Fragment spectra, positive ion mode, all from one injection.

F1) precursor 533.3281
93.0691 Th / 25 C7H9+; 95.0847 Th / 27 C7H11+; 121.1005 Th / 23 C9H13+; 133.1008 Th / 28 C10H13+; 139.0146 Th / 134; 161.1317 Th / 28 C12H17+; 213.0506 Th / 42; 333.2404 Th / 140; 389.2108 Th / 22; 533.3284 Th / 999 C25H50NaO10+ (precursor)
Call: Tentative composition C25H50NaO10+. Another ion of the same compound would help confirm this. tR 8.4 min.

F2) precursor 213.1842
83.0848 Th / 185 C6H11+; 97.1003 Th / 188 C7H13+; 107.0848 Th / 168 C8H11+; 121.1000 Th / 138; 157.1000 Th / 216; 163.1470 Th / 999 C12H19+ (CH6O2 lost); 171.1158 Th / 231; 181.1575 Th / 647 C12H21O+ (CH4O lost); 185.0944 Th / 238; 185.1311 Th / 196
Call: Tentatively the lipid FA 12:1 methyl ester (C13H24O2, [M+H]+). tR 8.7 min.

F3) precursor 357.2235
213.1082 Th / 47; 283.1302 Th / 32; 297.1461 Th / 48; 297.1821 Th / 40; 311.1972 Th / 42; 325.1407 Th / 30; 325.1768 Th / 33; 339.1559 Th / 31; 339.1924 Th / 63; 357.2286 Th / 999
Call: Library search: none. No formula scored well. tR 8.6 min.

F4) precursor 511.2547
95.0847 Th / 623 C7H11+; 109.0276 Th / 580 C6H5O2+; 109.1005 Th / 445 C8H13+; 111.0433 Th / 730 C6H7O2+; 127.0382 Th / 667 C6H7O3+; 151.0052 Th / 337 C4H7O4S+; 190.9997 Th / 719 C6H7O5S+; 211.2045 Th / 868 C14H27O+; 285.2407 Th / 999 C17H33O3+; 311.2564 Th / 804 C19H35O3+
Call: Tentatively the lipid SQMG 14:0 (C23H44O11S, [M+H-H2O]+). tR 8.8 min.

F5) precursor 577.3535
147.1160 Th / 37 C11H15+; 161.1316 Th / 121 C12H17+; 163.1473 Th / 33 C12H19+; 175.1471 Th / 85 C13H19+; 190.9997 Th / 37; 231.2092 Th / 60 C17H27+; 241.1938 Th / 149 C18H25+; 259.2043 Th / 367 C18H27O+; 351.2511 Th / 433; 577.3535 Th / 999 C27H54NaO11+ (precursor)
Call: C27H54NaO11+; most likely C27H54O11 as [M+Na]+. No structure assigned. Another ion of the same compound would help confirm this. tR 8.7 min.

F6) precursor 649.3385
184.0732 Th / 13; 195.0017 Th / 244; 327.2504 Th / 23 C19H35O4+; 347.0926 Th / 17 C12H20NaO10+; 349.2332 Th / 123 C19H34NaO4+; 365.1056 Th / 26 C14H21O11+; 367.2444 Th / 33 C19H36NaO5+; 487.2851 Th / 145 C23H44NaO9+; 488.2884 Th / 31; 649.3367 Th / 999 C29H54NaO14+ (precursor)
Call: C29H54NaO14+; most likely C29H54O14 as [M+Na]+. No structure assigned. tR 8.4 min.

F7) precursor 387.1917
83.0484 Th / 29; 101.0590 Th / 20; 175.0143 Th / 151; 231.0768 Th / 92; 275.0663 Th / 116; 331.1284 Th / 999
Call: Tentative composition C21H27N2O5+. A better scan would help confirm this. tR 8.4 min.

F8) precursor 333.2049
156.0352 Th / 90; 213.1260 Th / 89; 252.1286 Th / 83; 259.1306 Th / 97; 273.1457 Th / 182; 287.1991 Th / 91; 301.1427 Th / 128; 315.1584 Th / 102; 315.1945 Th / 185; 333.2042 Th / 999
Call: The ion is C20H29O4+. tR 8.4 min.

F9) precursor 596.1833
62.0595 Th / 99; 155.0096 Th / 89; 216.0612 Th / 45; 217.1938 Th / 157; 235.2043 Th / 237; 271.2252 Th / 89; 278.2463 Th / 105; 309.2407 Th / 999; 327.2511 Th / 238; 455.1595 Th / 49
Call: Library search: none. Candidate ion formulas, none certain: C22H35N3O14P+ (87% of fragment height). Small ions: 62.0595 C2H8NO+. tR 8.0 min.

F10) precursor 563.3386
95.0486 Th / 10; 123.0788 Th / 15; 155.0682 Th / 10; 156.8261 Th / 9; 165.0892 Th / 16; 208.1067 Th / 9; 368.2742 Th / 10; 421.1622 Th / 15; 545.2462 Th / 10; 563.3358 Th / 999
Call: The ion is C26H52NaO11+. Another ion of the same compound would help confirm this. tR 8.3 min.

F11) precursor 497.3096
93.0695 Th / 946 C7H9+; 107.0853 Th / 889 C8H11+; 109.0646 Th / 922 C7H9O+; 119.0852 Th / 826 C9H11+; 121.1010 Th / 867 C9H13+; 135.0799 Th / 999 C9H11O+; 145.1005 Th / 929 C11H13+; 149.0951 Th / 785 C10H13O+; 217.1228 Th / 797; 479.9937 Th / 920
Call: Tentative composition C27H45O8+. tR 8.6 min.
Candidates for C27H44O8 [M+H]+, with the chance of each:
- CC(C)(O)CCC(O)C(C)(O)C1CCC2(O)C3=CC(=O)C4(O)CC(O)C(O)CC4(C)C3CCC12C: 21%
- other: 79%

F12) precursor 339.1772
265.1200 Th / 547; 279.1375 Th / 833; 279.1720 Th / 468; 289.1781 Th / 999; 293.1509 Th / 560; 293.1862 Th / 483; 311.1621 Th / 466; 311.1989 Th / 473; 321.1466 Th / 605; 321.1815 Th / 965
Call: Tentative composition C16H28NaO6+. Another ion of the same compound would help confirm this. tR 8.5 min.

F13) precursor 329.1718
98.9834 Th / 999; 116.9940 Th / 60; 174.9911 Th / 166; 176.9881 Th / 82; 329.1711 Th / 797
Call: Tentative composition C18H26NaO4+. Another ion of the same compound would help confirm this. tR 8.1 min.

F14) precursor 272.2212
212.1502 Th / 191; 240.1947 Th / 999 C14H26NO2+ (CH4O lost); 257.0947 Th / 183; 257.1320 Th / 181
Call: C15H30NO3+; most likely C15H29NO3 as [M+H]+. No structure assigned. tR 8.5 min.

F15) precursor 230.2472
58.0648 Th / 27 C3H8N+; 212.2363 Th / 25 C14H30N+ (H2O lost); 215.0851 Th / 14; 230.2467 Th / 999 C14H32NO+ (precursor)
Call: C14H32NO+; most likely C14H31NO as [M+H]+. No structure assigned. tR 7.9 min.
Candidates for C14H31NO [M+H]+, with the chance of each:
- 12-(dimethylamino)dodecan-6-ol, CCCCCC(O)CCCCCCN(C)C: 10%
- CCCCCCCCC(CN(C)C)C(C)O (in silico): 7%
- 1-(dimethylamino)dodecan-3-ol, CCCCCCCCCC(O)CCN(C)C: 4%
- 1-(dimethylamino)dodecan-2-ol, CCCCCCCCCCC(O)CN(C)C: 3%
- other: 76%

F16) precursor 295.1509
179.1056 Th / 85 C11H15O2+; 203.1060 Th / 74 C13H15O2+ (CH9NaO3 lost); 221.1152 Th / 188 C13H17O3+ (CH7NaO2 lost); 235.1312 Th / 93 C14H19O3+ (H5NaO2 lost); 239.1261 Th / 493 C13H19O4+ (CH5NaO lost); 253.1211 Th / 73; 267.1365 Th / 89; 277.1787 Th / 251; 277.2155 Th / 101; 295.1486 Th / 999 C14H24NaO5+ (precursor)
Call: Tentative composition C14H24NaO5+. May be an in-source fragment. tR 8.0 min.

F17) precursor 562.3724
86.0958 Th / 34; 104.1062 Th / 999 C5H14NO+; 105.1094 Th / 93; 132.1011 Th / 324 C6H14NO2+; 133.1047 Th / 31; 178.1064 Th / 89 C7H16NO4+; 562.3707 Th / 450 C32H52NO7+ (precursor)
Call: Likely LDGCC 22:6, CCC=CCC=CCC=CCC=CCC=CCC=CCCC(=O)OCC(O)COC(OCC[N+](C)(C)C)C(=O)[O-] or a close isomer (C32H51NO7, [M+H]+). tR 8.8 min.
Candidates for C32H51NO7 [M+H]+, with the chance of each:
- LDGCC 22:6, CCC=CCC=CCC=CCC=CCC=CCC=CCCC(=O)OCC(O)COC(OCC[N+](C)(C)C)C(=O)[O-]: 80%
- other: 20%

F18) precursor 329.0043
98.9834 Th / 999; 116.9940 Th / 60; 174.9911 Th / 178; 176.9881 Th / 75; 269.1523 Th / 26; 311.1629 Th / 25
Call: Tentative composition C9H19Cl3O4P+. What was isolated is the M+2 isotope of that ion. tR 8.2 min.

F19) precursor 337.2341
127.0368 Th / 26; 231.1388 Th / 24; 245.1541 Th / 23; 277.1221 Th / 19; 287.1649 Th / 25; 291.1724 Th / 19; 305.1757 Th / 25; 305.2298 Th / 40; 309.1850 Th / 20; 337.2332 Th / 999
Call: Tentative composition C18H34NaO4+. A better scan would help confirm this. tR 8.6 min.

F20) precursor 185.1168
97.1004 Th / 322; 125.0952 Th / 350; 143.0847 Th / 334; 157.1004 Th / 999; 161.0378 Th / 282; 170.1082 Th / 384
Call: Tentative composition C10H17O3+. This spectrum alone may not be enough to confirm it. tR 8.1 min.

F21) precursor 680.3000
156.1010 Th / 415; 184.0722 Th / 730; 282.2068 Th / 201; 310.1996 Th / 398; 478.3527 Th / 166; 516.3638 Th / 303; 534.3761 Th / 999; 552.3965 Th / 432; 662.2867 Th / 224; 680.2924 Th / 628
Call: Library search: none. No formula scored well. Neutral losses: H2O to 662.2867. Small ions: 156.1010 C8H14NO2+. tR 8.5 min.

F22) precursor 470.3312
89.0591 Th / 387 C4H9O2+; 133.0850 Th / 664 C6H13O3+; 135.0790 Th / 111 C9H11O+; 139.1104 Th / 330 C9H15O+; 171.1367 Th / 213 C10H19O2+; 183.1373 Th / 999 C11H19O2+; 283.1765 Th / 103; 452.2397 Th / 202; 455.9951 Th / 180; 456.9990 Th / 144
Call: Tentative composition C22H48NO9+. Another ion of the same compound would help confirm this. tR 8.1 min.

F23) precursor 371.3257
89.0590 Th / 264; 133.0851 Th / 250; 177.1112 Th / 37; 268.2620 Th / 999 C17H34NO+; 311.1627 Th / 26
Call: The ion is C21H43N2O3+. A better scan would help confirm this. tR 8.5 min.

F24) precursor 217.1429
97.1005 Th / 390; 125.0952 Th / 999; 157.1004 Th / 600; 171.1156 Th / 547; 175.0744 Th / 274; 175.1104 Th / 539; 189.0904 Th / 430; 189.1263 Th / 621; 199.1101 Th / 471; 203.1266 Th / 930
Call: C11H21O4+; most likely C11H20O4 as [M+H]+. No structure assigned. tR 8.1 min.

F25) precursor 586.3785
89.0591 Th / 96 C4H9O2+; 117.0902 Th / 29; 133.0852 Th / 111 C6H13O3+; 135.0798 Th / 56 C9H11O+; 225.1838 Th / 489 C14H25O2+; 229.1425 Th / 29; 243.1578 Th / 999 C13H23O4+; 243.1904 Th / 74; 273.1681 Th / 38; 317.1959 Th / 24
Call: C27H56NO12+; most likely C27H52O12 as [M+NH4]+. No structure assigned. tR 7.7 min.

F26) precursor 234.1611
83.0848 Th / 82 C6H11+; 97.1004 Th / 71 C7H13+; 100.0748 Th / 42 C5H10NO+; 114.0904 Th / 61 C6H12NO+; 121.1003 Th / 37 C9H13+; 128.1061 Th / 41 C7H14NO+; 163.1471 Th / 234; 181.1575 Th / 138; 198.1840 Th / 192 C12H24NO+ (HCl lost); 234.1604 Th / 999 C12H25ClNO+ (precursor)
Call: Tentative composition C12H25ClNO+. tR 8.7 min.

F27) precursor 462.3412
86.0954 Th / 9; 104.1062 Th / 347 C5H14NO+; 110.8746 Th / 9; 132.1011 Th / 103 C6H14NO2+; 238.1061 Th / 11; 259.1205 Th / 13; 291.1455 Th / 21; 410.3575 Th / 9; 455.9922 Th / 14; 462.3397 Th / 999 C24H48NO7+ (precursor)
Call: [M+H]+ of C24H47NO7; a weak lead is LDGCC 14:0, CCCCCCCCCCCCCC(=O)OCC(O)COC(OCC[N+](C)(C)C)C(=O)[O-] or something close to it. tR 8.7 min.
Candidates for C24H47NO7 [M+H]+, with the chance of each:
- LDGCC 14:0, CCCCCCCCCCCCCC(=O)OCC(O)COC(OCC[N+](C)(C)C)C(=O)[O-]: 62%
- other: 38%

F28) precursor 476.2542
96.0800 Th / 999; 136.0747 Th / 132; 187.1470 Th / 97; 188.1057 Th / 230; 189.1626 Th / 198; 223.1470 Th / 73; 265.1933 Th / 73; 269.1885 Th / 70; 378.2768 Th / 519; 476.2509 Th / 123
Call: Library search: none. Candidate ion formulas, none certain: C26H39NO5P+ (97% of fragment height). Neutral losses: H3PO4 to 378.2768. Small ions: 136.0747 C8H10NO+, 96.0800 C6H10N+. tR 8.4 min.

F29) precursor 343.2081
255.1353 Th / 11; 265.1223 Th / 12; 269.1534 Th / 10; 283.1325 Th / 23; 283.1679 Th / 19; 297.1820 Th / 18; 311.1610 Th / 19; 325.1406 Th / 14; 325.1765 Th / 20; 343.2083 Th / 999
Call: Reads as calcium adduct ion (CaC16H35N2OS+). tR 8.0 min.

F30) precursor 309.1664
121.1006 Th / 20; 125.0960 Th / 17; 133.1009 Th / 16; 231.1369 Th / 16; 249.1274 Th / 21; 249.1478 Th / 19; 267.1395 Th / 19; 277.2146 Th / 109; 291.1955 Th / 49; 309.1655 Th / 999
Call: Tentative composition C15H26NaO5+. This spectrum alone may not be enough to confirm it. tR 8.6 min.

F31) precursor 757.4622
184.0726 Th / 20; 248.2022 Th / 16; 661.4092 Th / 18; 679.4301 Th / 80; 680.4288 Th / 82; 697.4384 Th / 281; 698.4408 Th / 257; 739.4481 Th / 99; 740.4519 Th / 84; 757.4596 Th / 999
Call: Tentative composition C42H65N2O10+. A better scan would help confirm this. tR 8.0 min.

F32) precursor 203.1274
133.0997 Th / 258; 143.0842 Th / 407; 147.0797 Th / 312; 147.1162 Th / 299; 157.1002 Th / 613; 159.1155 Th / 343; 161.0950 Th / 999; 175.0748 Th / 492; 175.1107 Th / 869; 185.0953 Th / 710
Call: The ion is C10H19O4+. May be an in-source fragment. tR 8.1 min.

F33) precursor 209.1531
149.0952 Th / 9 C10H13O+ (C3H8O lost); 153.0899 Th / 5 C9H13O2+ (C4H8 lost); 181.0998 Th / 7; 191.1054 Th / 5; 193.1211 Th / 9 C12H17O2+ (CH4 lost); 194.1074 Th / 5; 209.1521 Th / 999 C13H21O2+ (precursor)
Call: Tentative composition C13H21O2+. tR 7.9 min.

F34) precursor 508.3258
104.1061 Th / 952 C5H14NO+; 132.1012 Th / 327 C6H14NO2+; 178.1066 Th / 69 C7H16NO4+; 239.8701 Th / 39; 313.3783 Th / 38; 472.2493 Th / 41; 476.1790 Th / 77; 476.2466 Th / 42; 490.3097 Th / 97; 508.3258 Th / 999 C28H46NO7+ (precursor)
Call: Tentative composition C28H46NO7+. A better scan would help confirm this. tR 8.2 min.

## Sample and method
Source given for the study: environmental samples
Instrument: LTQ Orbitrap Elite
Study design: Coastal water and aerosol samples were collected near a sewage-polluted river mouth and at a reference site to test whether coastal water pollution transfers to air in sea spray aerosol. Non-targeted LC-MS/MS was used to find chemical links between polluted water and aerosol.
Material: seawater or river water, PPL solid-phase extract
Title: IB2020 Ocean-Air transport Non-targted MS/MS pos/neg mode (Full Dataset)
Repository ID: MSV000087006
